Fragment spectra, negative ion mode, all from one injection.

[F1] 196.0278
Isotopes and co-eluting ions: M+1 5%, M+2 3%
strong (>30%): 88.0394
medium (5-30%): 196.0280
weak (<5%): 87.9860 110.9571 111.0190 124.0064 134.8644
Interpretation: Tentative composition C5H10NO5S-. Estimated probability 0.52. Elutes at 1.2 min. Energy setting: 30.
Annotated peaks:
196.0280 precursor
88.0394 C3H6NO2-
Chance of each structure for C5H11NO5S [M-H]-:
Tauropine, CC(NCCS(=O)(=O)O)C(=O)O 0.47
none of these 0.53

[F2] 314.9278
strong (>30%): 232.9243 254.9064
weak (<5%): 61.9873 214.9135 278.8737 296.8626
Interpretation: Reads as inorganic or metal-containing ion. Estimated probability 0.80. Elutes at 1.2 min. Energy setting: 30.

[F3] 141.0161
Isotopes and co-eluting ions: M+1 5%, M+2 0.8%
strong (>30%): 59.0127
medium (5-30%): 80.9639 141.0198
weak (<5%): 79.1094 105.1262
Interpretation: Tentative composition C4H6NaO4-. This ion alone may not settle the call. Estimated probability 0.57. Elutes at 1.3 min. Energy setting: 30.
Annotated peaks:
59.0127 C2H3O2-

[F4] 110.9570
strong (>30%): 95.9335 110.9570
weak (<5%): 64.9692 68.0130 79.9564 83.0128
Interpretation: Reads as inorganic or metal-containing ion. Estimated probability 0.80. The spectrum may be mixed. Elutes at 1.3 min. Energy setting: 30.

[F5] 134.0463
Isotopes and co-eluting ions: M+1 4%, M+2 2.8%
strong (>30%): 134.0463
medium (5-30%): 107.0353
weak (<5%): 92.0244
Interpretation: [M-H]- of C5H5N5; best candidate, uncertain: Adenine, Nc1nc[nH]c2ncnc1-2. A better scan would help confirm this. Estimated probability 0.54. Elutes at 1.3 min. Energy setting: 30.
Annotated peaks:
134.0463 precursor
107.0353 C4H3N4-
92.0244 C4H2N3-
Chance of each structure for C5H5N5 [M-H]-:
Adenine, Nc1nc[nH]c2ncnc1-2 0.54
1H-Pyrazolo[3,4-d]pyrimidin-4-amine, Nc1ncnc2[nH]ncc12 0.11
1,6-dihydroimidazo[4,5-e][1,2,4]triazepine, C1=NNC=Nc2nc[nH]c21 0.03
none of these 0.32

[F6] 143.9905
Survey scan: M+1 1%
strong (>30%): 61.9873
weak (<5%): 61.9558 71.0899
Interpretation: Likely salt cluster ion: C2H3NO5Na-. A better scan would help confirm this. Estimated probability 0.94. Elutes at 1.3 min. Energy setting: 30.

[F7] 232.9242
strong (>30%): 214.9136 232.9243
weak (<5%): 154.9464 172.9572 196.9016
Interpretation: Reads as inorganic or metal-containing ion. Estimated probability 0.80. Elutes at 1.3 min. Energy setting: 30.

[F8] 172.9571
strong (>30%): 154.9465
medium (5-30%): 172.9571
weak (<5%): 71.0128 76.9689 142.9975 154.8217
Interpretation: Reads as inorganic or metal-containing ion. Estimated probability 0.80. Elutes at 1.3 min. Energy setting: 30.

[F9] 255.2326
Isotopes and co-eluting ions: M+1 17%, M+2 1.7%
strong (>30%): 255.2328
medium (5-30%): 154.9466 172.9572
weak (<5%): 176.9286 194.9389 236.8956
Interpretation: Likely formula C16H32O2 ([M-H]-, ion C16H31O2-). Elutes at 1.3 min. Energy setting: 30.

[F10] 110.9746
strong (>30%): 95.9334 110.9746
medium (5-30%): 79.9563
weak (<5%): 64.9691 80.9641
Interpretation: Reads as inorganic or metal-containing ion. Estimated probability 0.80. The spectrum may be mixed. Elutes at 1.3 min. Energy setting: 30.

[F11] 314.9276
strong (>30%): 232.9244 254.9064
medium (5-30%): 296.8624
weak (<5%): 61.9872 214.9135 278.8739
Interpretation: Reads as inorganic or metal-containing ion. Estimated probability 0.80. Elutes at 1.3 min. Energy setting: 30.

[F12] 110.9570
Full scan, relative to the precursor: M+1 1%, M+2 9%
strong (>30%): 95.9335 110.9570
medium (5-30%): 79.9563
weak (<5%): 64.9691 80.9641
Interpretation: Reads as inorganic or metal-containing ion. A better scan would help confirm this. Estimated probability 0.78. Elutes at 1.3 min. Energy setting: 30.

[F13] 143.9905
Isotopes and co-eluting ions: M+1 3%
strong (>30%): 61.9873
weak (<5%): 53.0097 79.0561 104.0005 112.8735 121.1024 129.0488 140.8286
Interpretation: Reads as inorganic or metal-containing ion. Estimated probability 0.65. Elutes at 1.3 min. Energy setting: 30.

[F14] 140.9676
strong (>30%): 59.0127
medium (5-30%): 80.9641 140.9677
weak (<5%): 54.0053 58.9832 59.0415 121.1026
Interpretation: Likely formula C2H6O3S2 ([M-H]-, ion C2H5O3S2-). Estimated probability 0.80. The spectrum may be mixed. Elutes at 1.3 min. Energy setting: 30.
Annotated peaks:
140.9677 precursor
80.9641 HO3S-
59.0127 C2H3O2-
Chance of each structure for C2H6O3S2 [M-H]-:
2-Mercaptoethanesulfonic acid, O=S(=O)(O)CCS 0.14
none of these 0.86

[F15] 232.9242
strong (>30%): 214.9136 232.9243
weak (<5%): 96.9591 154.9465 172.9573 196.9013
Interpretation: Reads as inorganic or metal-containing ion. Estimated probability 0.80. Elutes at 1.3 min. Energy setting: 30.

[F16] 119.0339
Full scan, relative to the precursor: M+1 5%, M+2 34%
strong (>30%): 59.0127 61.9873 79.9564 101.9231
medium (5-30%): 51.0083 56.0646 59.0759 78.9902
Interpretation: Precursor loses C2H4O2 to 59.0127. Elutes at 1.3 min. Energy setting: 30.

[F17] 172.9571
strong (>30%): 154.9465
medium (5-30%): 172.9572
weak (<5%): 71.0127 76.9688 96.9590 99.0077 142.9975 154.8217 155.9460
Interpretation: Reads as inorganic or metal-containing ion. Estimated probability 0.80. Elutes at 1.4 min. Energy setting: 30.

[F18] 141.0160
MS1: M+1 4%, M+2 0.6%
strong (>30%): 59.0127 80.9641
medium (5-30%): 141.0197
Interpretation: Tentative composition C4H6NaO4-. This ion alone may not settle the call. Estimated probability 0.51. Elutes at 1.4 min. Energy setting: 30.
Annotated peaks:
59.0127 C2H3O2-

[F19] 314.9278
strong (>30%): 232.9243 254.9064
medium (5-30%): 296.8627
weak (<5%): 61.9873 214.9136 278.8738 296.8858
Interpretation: Reads as inorganic or metal-containing ion. Estimated probability 0.80. Elutes at 1.4 min. Energy setting: 30.

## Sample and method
Sample origin: Mus musculus
Acquired on: Thermo Q Exactive HF-X Orbitrap
Preparation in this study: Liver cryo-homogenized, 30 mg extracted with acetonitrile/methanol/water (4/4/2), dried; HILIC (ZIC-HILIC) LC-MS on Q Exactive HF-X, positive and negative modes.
This injection: extract: acetonitrile/methanol/water 4/4/2; method: HILIC negative mode; genotype: wild type; treatment: fed (control); material: Liver
Data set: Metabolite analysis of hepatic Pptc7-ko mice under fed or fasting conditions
